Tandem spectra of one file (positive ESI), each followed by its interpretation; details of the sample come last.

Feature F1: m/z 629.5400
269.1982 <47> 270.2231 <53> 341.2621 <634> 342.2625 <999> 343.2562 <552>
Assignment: Best ion formula, uncertain: C41H71O4+. What was isolated is the M+2 isotope of that ion. Retention 17.1 min.

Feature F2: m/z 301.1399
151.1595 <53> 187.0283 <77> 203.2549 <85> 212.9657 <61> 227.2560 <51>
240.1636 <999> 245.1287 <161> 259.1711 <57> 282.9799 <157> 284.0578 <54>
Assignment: Composition C16H22NaO4+; not identified further. Another ion of the same compound would help confirm this. Retention 16.9 min.

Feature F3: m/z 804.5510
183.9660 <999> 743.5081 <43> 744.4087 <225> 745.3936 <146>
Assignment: Best ion formula, uncertain: C46H79NO8P+. A better scan would help confirm this. Retention 17.0 min.

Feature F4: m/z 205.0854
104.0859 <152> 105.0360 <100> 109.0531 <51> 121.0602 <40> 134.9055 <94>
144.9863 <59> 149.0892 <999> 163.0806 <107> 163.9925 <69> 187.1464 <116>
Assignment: Best ion formula, uncertain: C12H13O3+. A better scan would help confirm this. Some main peaks are unassigned, so the spectrum may be mixed. Retention 16.8 min.

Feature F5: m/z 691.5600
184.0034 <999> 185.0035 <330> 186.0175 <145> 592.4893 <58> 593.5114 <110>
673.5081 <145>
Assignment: Reads as inorganic or metal-containing ion. A better scan would help confirm this. Retention 17.1 min.

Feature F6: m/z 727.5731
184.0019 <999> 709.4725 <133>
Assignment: Best ion formula, uncertain: C41H80N2O6P+. A better scan would help confirm this. Retention 16.9 min.

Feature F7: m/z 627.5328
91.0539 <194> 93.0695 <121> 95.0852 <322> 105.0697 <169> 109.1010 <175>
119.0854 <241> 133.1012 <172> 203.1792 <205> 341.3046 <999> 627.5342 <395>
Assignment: Best ion formula, uncertain: C41H71O4+. Retention 17.0 min.
Assigned peaks: 627.5342 C41H71O4+ (precursor) | 341.3046 C21H41O3+ | 203.1792 C15H23+ | 133.1012 C10H13+ | 119.0854 C9H11+ | 109.1010 C8H13+ | 105.0697 C8H9+ | 95.0852 C7H11+ | 93.0695 C7H9+ | 91.0539 C7H7+

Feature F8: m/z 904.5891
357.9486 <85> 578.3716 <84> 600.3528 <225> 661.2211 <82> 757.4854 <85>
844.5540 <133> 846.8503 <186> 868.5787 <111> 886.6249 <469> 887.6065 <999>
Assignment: Best ion formula, uncertain: C47H87NO13P+. Some main peaks are unassigned, so the spectrum may be mixed. Retention 16.9 min.

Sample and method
Organism or sample type: Homo sapiens
Acquired on: LTQ Velos ETD
Sample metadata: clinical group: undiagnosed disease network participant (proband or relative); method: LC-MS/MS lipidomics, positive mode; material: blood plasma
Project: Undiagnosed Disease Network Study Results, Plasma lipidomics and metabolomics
